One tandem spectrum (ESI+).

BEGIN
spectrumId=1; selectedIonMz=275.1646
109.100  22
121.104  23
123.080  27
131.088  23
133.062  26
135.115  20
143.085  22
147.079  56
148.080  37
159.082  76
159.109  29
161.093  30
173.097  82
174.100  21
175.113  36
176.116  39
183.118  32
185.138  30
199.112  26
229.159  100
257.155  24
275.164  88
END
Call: Ion formula C17H23O3+; adduct and structure open. tR 273 s.

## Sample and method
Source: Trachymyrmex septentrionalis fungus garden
Instrument: maXis
Extract: DCM:MeOH 2:1
Method: C18 UHPLC, maXis Q-TOF ESI
Material: fungus garden
Study: 20180213 NSF FGA metadata MassIVE
Keywords: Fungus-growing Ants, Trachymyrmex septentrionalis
